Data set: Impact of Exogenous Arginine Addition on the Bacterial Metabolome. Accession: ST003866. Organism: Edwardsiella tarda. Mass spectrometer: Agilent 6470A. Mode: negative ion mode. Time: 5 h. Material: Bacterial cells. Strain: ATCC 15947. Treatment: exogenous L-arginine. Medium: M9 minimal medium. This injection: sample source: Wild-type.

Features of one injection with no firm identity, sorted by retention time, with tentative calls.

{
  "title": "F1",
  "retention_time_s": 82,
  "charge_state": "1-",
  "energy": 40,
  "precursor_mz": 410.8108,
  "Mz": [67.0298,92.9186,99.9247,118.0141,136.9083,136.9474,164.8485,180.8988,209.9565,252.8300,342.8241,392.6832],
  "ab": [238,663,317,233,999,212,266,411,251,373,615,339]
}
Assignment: Likely inorganic or metal-containing ion.

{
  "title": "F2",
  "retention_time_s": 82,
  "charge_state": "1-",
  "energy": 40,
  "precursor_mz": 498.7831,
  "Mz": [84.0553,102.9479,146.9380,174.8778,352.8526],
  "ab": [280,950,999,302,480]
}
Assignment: Likely inorganic or metal-containing ion.

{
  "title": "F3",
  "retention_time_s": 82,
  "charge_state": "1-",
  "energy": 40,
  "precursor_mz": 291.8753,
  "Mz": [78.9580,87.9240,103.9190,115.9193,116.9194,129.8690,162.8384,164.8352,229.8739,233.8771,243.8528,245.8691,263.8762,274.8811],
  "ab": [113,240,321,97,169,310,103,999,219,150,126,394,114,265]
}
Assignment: Likely inorganic or metal-containing ion. The spectrum may be mixed.

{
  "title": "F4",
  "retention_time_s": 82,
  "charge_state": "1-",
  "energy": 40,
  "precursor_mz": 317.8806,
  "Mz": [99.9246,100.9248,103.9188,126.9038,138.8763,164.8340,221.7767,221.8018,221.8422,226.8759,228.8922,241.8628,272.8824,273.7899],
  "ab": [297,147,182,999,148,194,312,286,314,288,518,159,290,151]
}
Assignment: Likely inorganic or metal-containing ion. The spectrum may be mixed.

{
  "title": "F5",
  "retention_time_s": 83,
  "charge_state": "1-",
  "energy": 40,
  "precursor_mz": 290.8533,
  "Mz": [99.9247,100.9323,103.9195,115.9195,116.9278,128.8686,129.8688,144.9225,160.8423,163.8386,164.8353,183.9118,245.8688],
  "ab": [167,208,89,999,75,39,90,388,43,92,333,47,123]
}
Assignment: Likely inorganic or metal-containing ion.

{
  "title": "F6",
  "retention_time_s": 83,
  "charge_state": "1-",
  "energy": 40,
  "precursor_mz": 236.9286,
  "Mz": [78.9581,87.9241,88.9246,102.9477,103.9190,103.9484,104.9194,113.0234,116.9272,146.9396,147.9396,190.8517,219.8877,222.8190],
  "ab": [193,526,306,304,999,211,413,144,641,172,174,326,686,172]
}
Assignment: Likely inorganic or metal-containing ion.

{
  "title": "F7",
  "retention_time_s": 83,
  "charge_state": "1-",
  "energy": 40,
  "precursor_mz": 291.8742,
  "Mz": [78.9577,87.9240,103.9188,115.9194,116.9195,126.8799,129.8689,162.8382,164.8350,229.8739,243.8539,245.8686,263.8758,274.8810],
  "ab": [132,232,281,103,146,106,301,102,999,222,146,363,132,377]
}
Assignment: Likely inorganic or metal-containing ion. The spectrum may be mixed.

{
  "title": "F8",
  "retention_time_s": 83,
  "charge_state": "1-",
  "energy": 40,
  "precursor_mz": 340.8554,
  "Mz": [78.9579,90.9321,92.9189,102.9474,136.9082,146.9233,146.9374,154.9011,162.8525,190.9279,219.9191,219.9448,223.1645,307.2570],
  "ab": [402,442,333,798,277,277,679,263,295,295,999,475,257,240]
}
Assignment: Likely inorganic or metal-containing ion. The spectrum may be mixed.

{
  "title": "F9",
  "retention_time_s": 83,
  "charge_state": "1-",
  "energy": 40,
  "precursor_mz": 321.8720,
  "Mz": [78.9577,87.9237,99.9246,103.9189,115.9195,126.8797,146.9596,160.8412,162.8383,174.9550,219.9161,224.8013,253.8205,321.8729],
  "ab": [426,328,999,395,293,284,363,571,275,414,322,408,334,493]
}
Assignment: Likely inorganic or metal-containing ion.

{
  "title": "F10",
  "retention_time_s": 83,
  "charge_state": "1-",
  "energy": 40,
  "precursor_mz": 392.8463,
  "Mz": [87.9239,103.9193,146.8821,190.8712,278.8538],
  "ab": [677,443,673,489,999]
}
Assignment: Likely inorganic or metal-containing ion.

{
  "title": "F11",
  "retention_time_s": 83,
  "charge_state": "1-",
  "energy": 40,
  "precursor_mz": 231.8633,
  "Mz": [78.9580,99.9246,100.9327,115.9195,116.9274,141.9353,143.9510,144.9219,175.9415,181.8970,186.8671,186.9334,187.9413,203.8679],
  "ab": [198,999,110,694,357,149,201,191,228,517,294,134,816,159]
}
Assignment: Likely inorganic or metal-containing ion. The spectrum may be mixed.

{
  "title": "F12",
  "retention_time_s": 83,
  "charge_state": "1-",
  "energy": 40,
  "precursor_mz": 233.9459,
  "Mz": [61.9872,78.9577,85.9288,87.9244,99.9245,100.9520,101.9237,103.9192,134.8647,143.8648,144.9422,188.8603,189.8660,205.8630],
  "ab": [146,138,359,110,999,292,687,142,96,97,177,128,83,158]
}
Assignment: Likely inorganic or metal-containing ion. The spectrum may be mixed.

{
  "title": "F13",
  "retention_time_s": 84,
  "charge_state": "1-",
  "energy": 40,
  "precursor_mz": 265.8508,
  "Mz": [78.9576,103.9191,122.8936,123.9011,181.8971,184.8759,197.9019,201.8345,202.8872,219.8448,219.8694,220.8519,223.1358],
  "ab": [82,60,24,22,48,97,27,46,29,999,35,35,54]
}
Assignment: Likely inorganic or metal-containing ion.

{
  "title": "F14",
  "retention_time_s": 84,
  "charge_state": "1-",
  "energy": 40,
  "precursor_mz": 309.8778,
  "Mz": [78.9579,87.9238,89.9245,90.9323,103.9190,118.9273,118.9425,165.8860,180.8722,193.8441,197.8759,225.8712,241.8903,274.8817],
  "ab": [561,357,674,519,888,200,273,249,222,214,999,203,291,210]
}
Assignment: Likely inorganic or metal-containing ion. The spectrum may be mixed.

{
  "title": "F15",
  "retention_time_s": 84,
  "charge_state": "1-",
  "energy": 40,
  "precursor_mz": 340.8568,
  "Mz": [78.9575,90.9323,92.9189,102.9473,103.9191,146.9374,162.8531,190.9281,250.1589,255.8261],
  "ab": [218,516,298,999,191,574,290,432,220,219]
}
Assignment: Likely inorganic or metal-containing ion. The spectrum may be mixed.
